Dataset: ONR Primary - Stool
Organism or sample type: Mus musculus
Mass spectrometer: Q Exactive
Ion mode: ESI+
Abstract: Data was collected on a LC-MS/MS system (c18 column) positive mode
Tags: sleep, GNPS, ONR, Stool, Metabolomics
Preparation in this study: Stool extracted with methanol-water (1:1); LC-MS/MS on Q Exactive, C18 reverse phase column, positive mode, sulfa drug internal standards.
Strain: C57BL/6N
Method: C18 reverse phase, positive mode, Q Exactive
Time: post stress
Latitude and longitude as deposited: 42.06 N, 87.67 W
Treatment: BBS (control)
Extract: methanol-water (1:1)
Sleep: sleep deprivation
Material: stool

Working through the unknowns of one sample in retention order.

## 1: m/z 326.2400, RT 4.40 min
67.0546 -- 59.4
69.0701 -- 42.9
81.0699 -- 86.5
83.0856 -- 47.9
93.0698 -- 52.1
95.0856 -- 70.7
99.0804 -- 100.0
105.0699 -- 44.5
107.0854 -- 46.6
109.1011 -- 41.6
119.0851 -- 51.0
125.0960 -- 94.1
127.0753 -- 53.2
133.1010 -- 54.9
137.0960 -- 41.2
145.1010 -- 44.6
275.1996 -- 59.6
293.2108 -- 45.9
The ion is C19H33O4+. The selected precursor is its M+1 isotope peak.

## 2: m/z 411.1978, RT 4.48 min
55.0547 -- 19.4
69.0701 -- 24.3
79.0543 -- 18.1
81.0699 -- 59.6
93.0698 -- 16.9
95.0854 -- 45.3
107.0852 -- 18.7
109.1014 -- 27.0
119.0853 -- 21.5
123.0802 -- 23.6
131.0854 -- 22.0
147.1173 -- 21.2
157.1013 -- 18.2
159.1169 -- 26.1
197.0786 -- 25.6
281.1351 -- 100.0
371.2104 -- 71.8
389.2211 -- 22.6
By mass alone: 159.1169 C12H15+, 157.1013 C12H13+, 147.1173 C11H15+, 131.0854 C10H11+, 123.0802 C8H11O+, 119.0853 C9H11+, 109.1014 C8H13+, 107.0852 C8H11+, 95.0854 C7H11+, 93.0698 C7H9+, 81.0699 C6H9+, 79.0543 C6H7+, 69.0701 C5H9+, 55.0547 C4H7+.

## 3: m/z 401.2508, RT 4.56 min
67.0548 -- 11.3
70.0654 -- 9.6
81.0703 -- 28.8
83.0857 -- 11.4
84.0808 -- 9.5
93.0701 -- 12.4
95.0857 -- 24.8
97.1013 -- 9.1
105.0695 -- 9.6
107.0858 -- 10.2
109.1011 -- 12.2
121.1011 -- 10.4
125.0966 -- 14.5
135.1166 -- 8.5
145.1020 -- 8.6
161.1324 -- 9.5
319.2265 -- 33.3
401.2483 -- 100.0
By mass alone: 161.1324 C12H17+, 135.1166 C10H15+, 125.0966 C8H13O+, 121.1011 C9H13+, 109.1011 C8H13+, 107.0858 C8H11+, 105.0695 C8H9+, 97.1013 C7H13+, 95.0857 C7H11+, 93.0701 C7H9+, 84.0808 C5H10N+, 83.0857 C6H11+, 81.0703 C6H9+, 70.0654 C4H8N+, 67.0548 C5H7+.

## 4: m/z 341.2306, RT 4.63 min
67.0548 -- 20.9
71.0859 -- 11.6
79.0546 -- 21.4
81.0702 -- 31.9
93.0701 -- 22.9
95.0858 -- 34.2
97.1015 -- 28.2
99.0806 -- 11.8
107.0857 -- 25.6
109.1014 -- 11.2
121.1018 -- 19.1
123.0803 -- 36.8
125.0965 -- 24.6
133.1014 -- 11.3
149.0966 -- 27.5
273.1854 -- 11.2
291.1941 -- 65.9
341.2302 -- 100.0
By mass alone: 133.1014 C10H13+, 125.0965 C8H13O+, 123.0803 C8H11O+, 109.1014 C8H13+, 107.0857 C8H11+, 99.0806 C6H11O+, 97.1015 C7H13+, 95.0858 C7H11+, 93.0701 C7H9+, 81.0702 C6H9+, 79.0546 C6H7+, 71.0859 C5H11+, 67.0548 C5H7+. Ranked ion formulas (unconfirmed): C19H33O5+ 0.50.

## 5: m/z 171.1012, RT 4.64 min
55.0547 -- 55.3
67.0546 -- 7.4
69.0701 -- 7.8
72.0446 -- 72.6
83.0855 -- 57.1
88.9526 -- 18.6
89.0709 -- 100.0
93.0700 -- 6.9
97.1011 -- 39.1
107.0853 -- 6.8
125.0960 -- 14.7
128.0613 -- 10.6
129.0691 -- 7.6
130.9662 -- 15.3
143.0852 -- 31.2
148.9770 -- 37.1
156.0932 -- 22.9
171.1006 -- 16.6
Tentative composition C9H15O3+. May be an in-source fragment.

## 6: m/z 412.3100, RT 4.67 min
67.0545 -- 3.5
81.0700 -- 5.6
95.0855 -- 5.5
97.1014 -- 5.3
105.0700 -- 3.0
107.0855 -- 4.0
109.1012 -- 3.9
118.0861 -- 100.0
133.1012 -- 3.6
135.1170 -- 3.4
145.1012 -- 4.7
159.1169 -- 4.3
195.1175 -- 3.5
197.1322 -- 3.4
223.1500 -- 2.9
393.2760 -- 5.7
By mass alone: 118.0861 C5H12NO2+, 97.1014 C7H13+, 95.0855 C7H11+, 81.0700 C6H9+.

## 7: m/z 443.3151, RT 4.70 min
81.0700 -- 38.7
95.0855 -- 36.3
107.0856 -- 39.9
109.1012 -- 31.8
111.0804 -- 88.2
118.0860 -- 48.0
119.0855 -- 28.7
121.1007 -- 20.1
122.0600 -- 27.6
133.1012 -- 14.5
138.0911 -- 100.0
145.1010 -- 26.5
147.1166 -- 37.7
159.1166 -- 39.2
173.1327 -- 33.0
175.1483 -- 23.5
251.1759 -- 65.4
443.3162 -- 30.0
Tentative composition C28H43O4+.
Peaks:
m/z 81.0700 C6H9+
m/z 95.0855 C7H11+
m/z 107.0856 C8H11+
m/z 109.1012 C8H13+
m/z 111.0804 C7H11O+
m/z 119.0855 C9H11+
m/z 121.1007 C9H13+
m/z 133.1012 C10H13+
m/z 145.1010 C11H13+
m/z 147.1166 C11H15+
m/z 159.1166 C12H15+
m/z 173.1327 C13H17+
m/z 175.1483 C13H19+
m/z 443.3162 precursor

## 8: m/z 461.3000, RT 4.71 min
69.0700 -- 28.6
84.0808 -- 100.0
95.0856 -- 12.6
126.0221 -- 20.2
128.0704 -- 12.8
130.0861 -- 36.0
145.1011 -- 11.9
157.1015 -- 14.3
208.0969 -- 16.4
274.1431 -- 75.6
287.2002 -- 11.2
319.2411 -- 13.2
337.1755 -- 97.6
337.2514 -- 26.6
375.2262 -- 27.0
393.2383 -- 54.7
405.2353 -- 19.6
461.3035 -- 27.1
Likely formula C26H40N2O5 ([M+H]+, ion C26H41N2O5+).
Peaks:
m/z 69.0700 C5H9+
m/z 84.0808 C5H10N+
m/z 95.0856 C7H11+
m/z 128.0704 C6H10NO2+
m/z 130.0861 C6H12NO2+
m/z 145.1011 C11H13+
m/z 157.1015 C12H13+
m/z 208.0969 C11H14NO3+
m/z 274.1431 C16H20NO3+
m/z 287.2002 C19H27O2+
m/z 319.2411 C24H31+
m/z 337.1755 C17H25N2O5+
m/z 337.2514 C24H33O+
m/z 375.2262 C21H31N2O4+ (loss of C5H10O)
m/z 393.2383 C21H33N2O5+ (loss of C5H8)
m/z 461.3035 precursor

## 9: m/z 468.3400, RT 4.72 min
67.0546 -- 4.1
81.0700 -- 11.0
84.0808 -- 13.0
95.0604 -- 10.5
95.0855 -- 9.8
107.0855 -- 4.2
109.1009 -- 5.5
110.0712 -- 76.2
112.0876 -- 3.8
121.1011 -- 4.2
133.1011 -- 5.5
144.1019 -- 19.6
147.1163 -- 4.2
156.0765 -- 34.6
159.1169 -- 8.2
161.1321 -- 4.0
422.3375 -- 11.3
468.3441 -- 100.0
By mass alone: 161.1321 C12H17+, 159.1169 C12H15+, 156.0765 C6H10N3O2+, 147.1163 C11H15+, 144.1019 C7H14NO2+, 133.1011 C10H13+, 121.1011 C9H13+, 110.0712 C5H8N3+, 109.1009 C8H13+, 107.0855 C8H11+, 95.0855 C7H11+, 95.0604 C5H7N2+, 84.0808 C5H10N+, 81.0700 C6H9+, 67.0546 C5H7+. Ranked ion formulas (unconfirmed): C21H42N9O3+ 0.28.

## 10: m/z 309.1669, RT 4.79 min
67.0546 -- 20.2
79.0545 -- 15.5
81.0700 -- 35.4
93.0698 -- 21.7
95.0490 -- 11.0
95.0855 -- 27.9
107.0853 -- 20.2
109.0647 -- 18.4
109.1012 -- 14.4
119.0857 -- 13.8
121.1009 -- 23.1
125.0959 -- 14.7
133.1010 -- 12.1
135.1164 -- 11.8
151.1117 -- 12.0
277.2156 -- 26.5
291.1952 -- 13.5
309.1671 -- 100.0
Tentative composition C15H26NaO5+. This spectrum alone may not be enough to confirm it.
Peaks:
m/z 67.0546 C5H7+
m/z 79.0545 C6H7+
m/z 81.0700 C6H9+
m/z 93.0698 C7H9+
m/z 95.0490 C6H7O+
m/z 95.0855 C7H11+
m/z 107.0853 C8H11+
m/z 109.0647 C7H9O+
m/z 109.1012 C8H13+
m/z 119.0857 C9H11+
m/z 121.1009 C9H13+
m/z 125.0959 C8H13O+
m/z 133.1010 C10H13+
m/z 135.1164 C10H15+
m/z 151.1117 C10H15O+
m/z 309.1671 precursor

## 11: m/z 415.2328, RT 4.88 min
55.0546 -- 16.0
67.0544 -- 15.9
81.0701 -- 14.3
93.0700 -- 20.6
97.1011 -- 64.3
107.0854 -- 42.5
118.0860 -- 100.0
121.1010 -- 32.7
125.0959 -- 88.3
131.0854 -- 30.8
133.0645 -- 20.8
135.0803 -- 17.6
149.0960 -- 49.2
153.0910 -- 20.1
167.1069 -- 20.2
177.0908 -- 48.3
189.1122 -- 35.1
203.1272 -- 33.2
Tentative composition C21H35O8+. This scan alone may not settle the call.
Peaks:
m/z 55.0546 C4H7+
m/z 67.0544 C5H7+
m/z 81.0701 C6H9+
m/z 93.0700 C7H9+
m/z 97.1011 C7H13+
m/z 107.0854 C8H11+
m/z 121.1010 C9H13+
m/z 125.0959 C8H13O+
m/z 131.0854 C10H11+
m/z 133.0645 C9H9O+
m/z 135.0803 C9H11O+
m/z 149.0960 C10H13O+
m/z 153.0910 C9H13O2+
m/z 167.1069 C10H15O2+
m/z 177.0908 C11H13O2+
m/z 189.1122 C9H17O4+
m/z 203.1272 C10H19O4+

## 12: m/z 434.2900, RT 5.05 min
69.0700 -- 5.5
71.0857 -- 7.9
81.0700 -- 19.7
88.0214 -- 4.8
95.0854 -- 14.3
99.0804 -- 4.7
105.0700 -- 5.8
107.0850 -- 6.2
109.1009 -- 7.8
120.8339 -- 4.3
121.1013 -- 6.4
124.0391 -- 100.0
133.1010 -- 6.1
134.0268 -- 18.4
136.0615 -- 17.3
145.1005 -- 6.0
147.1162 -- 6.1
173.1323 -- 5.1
Tentative composition C25H40NO5+. This scan alone may not settle the call.
Peaks:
m/z 69.0700 C5H9+
m/z 71.0857 C5H11+
m/z 81.0700 C6H9+
m/z 95.0854 C7H11+
m/z 99.0804 C6H11O+
m/z 105.0700 C8H9+
m/z 107.0850 C8H11+
m/z 109.1009 C8H13+
m/z 121.1013 C9H13+
m/z 124.0391 C6H6NO2+
m/z 133.1010 C10H13+
m/z 145.1005 C11H13+
m/z 147.1162 C11H15+
m/z 173.1323 C13H17+

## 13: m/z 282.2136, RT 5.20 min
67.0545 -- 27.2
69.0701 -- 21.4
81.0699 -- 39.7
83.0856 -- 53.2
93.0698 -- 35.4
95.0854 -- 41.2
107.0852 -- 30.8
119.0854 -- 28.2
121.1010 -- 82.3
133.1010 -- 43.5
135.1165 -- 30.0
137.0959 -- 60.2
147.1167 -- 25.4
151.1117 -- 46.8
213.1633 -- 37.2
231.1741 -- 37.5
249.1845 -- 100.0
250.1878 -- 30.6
By mass alone: 83.0856 C6H11+, 81.0699 C6H9+, 69.0701 C5H9+, 67.0545 C5H7+.

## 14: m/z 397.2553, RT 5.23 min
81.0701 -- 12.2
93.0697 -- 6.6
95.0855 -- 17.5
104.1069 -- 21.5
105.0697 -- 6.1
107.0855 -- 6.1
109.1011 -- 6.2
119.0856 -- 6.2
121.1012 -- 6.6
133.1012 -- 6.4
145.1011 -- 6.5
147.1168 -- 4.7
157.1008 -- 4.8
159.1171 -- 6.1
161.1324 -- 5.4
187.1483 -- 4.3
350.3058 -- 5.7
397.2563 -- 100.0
Tentative composition C20H38NaO6+. Another ion of the same compound would help confirm this.
Peaks:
m/z 81.0701 C6H9+
m/z 93.0697 C7H9+
m/z 95.0855 C7H11+
m/z 105.0697 C8H9+
m/z 107.0855 C8H11+
m/z 109.1011 C8H13+
m/z 119.0856 C9H11+
m/z 121.1012 C9H13+
m/z 133.1012 C10H13+
m/z 145.1011 C11H13+
m/z 147.1168 C11H15+
m/z 157.1008 C12H13+
m/z 159.1171 C12H15+
m/z 161.1324 C12H17+
m/z 187.1483 C14H19+
m/z 397.2563 precursor

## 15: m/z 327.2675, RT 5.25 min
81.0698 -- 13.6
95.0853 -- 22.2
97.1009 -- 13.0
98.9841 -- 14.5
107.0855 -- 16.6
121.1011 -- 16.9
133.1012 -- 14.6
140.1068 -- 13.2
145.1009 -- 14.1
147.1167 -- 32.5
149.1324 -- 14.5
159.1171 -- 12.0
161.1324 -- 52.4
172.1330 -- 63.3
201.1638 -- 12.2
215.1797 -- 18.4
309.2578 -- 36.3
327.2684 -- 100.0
The ion is C23H35O+. Class: Steroids and steroid derivatives.
Peaks:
m/z 81.0698 C6H9+
m/z 95.0853 C7H11+
m/z 97.1009 C7H13+
m/z 107.0855 C8H11+
m/z 121.1011 C9H13+
m/z 133.1012 C10H13+
m/z 145.1009 C11H13+
m/z 147.1167 C11H15+
m/z 149.1324 C11H17+
m/z 159.1171 C12H15+
m/z 161.1324 C12H17+
m/z 201.1638 C15H21+
m/z 215.1797 C16H23+
m/z 309.2578 C23H33+ (loss of H2O)
m/z 327.2684 precursor
Ranked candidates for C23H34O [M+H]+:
C=C1C=CCC23CCC4C(CCC5CC(O)CCC54C)C2CCC13 (7%)
C#CC(C)C1CCC2C3CC=C4CC(O)CCC4(C)C3CCC12C (6%)
CC1CC(O)CC2CCC3=C4CCC5CCCCC5C4=CCC3C12 (3%)
something else (84%)
